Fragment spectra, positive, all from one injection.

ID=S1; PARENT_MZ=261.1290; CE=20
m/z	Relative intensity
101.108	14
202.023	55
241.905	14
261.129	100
Ion formula probably C10H22NaO6+. This ion alone may not settle the call. Eluted at 23.7 min.

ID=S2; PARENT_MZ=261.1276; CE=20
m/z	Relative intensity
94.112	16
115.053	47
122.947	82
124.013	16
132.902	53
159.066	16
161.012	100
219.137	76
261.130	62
Ion formula probably C10H22NaO6+. This ion alone may not settle the call. Some main peaks are unassigned, so the spectrum may be mixed. Eluted at 23.8 min.

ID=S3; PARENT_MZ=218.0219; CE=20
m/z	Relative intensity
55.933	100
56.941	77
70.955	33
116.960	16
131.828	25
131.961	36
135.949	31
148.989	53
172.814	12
Reads as inorganic or metal-containing ion. (p = 0.65). Eluted at 23.8 min.

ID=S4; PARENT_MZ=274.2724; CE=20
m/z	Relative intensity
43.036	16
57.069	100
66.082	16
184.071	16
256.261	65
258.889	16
Ranked ion formulas (unconfirmed): C16H36NO2+ 0.69. The first would be C16H35NO2 as [M+H]+. Under C16H36NO2+: assigned ions: 256.261 C16H34NO+, 57.069 C4H9+. Eluted at 23.8 min.

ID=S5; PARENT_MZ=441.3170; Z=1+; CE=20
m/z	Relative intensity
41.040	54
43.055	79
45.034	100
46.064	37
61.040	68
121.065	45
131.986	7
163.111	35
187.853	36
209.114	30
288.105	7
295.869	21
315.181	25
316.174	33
Small ions: 163.111 C11H15O+, 45.034 C2H5O+. Eluted at 23.8 min.

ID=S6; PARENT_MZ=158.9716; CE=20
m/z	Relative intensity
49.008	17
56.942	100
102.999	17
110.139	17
Reads as iron adduct ion (FeC4H7O3+). This scan alone may not settle the call. (p = 0.90). Eluted at 23.8 min.

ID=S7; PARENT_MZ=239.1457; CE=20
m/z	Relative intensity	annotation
45.033	100	C2H5O+ (loss of C8H18O5)
55.932	16
56.942	9
57.032	18	C3H5O+ (loss of C7H18O5)
118.984	8
142.978	12
160.910	14
Likely formula C10H22O6 ([M+H]+, ion C10H23O6+). This scan alone may not settle the call. (p = 0.83). Eluted at 23.8 min.
Candidates for C10H22O6 [M+H]+, with the chance of each: 25% pentaethylene glycol, OCCOCCOCCOCCOCCO | 75% none of these

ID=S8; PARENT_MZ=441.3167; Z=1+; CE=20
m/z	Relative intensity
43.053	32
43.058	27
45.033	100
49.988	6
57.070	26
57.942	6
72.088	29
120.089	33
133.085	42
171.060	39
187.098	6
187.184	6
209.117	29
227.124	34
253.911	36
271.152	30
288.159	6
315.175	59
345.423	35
Small ions: 133.085 C6H13O3+, 45.033 C2H5O+. Commonly read as 133.085 (polyethylene glycol unit), though other structures fit. Eluted at 23.8 min.

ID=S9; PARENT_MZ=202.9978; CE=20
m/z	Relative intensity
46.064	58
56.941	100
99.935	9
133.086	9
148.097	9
Reads as inorganic or metal-containing ion. This scan alone may not settle the call. (p = 0.78). Eluted at 23.8 min.

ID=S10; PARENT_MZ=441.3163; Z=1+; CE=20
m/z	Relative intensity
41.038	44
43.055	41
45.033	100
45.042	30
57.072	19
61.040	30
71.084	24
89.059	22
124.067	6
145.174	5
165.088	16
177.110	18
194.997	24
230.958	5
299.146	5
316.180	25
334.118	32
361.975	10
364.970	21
Small ions: 89.059 C4H9O2+, 71.084 C5H11+, 45.033 C2H5O+, 41.038 C3H5+. Commonly read as 89.059 (polyethylene glycol unit), though other structures fit. Eluted at 23.8 min.

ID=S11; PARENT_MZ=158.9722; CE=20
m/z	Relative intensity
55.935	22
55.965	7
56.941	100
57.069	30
Reads as inorganic or metal-containing ion. (p = 0.65). Eluted at 23.8 min.

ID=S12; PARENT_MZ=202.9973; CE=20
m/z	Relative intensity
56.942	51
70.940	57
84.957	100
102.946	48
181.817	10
Reads as inorganic or metal-containing ion. (p = 0.65). Eluted at 23.8 min.

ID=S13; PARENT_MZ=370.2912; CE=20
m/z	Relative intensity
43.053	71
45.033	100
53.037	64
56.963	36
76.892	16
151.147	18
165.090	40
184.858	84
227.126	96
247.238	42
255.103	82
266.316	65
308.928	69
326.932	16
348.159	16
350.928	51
Small ions: 165.090 C10H13O2+, 151.147 C11H19+. Eluted at 23.8 min.

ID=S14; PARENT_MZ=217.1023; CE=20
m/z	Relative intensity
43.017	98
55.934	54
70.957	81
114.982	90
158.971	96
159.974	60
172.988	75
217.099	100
Reads as inorganic or metal-containing ion. This scan alone may not settle the call. (p = 0.78). Eluted at 23.8 min.

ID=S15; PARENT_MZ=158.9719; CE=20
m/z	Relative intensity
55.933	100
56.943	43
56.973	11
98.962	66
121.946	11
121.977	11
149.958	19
Reads as inorganic or metal-containing ion. (p = 0.65). Eluted at 23.8 min.

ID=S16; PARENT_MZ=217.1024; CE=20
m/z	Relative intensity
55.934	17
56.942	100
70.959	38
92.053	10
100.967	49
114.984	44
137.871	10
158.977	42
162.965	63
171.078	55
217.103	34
Reads as inorganic or metal-containing ion. This scan alone may not settle the call. (p = 0.78). Eluted at 23.8 min.

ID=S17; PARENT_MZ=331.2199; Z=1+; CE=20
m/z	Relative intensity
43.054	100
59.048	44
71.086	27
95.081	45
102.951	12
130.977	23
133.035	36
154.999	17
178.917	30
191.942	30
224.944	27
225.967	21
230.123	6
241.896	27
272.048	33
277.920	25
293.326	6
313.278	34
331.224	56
Small ions: 59.048 C3H7O+, 43.054 C3H7+. Eluted at 23.8 min.

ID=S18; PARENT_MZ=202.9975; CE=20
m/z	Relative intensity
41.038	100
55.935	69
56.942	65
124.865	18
Reads as inorganic or metal-containing ion. (p = 0.80). Eluted at 23.8 min.

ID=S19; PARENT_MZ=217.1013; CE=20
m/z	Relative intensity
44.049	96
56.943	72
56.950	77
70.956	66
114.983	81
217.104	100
Reads as inorganic or metal-containing ion. This scan alone may not settle the call. (p = 0.76). Eluted at 23.8 min.

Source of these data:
Organism: Homo sapiens
MS platform: Bruker TIMS tof MS
Study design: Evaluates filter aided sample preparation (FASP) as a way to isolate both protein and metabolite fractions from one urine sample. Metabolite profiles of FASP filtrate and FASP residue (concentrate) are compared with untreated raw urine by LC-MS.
Material: urine
Extract: FASP residue (concentrate)
Sample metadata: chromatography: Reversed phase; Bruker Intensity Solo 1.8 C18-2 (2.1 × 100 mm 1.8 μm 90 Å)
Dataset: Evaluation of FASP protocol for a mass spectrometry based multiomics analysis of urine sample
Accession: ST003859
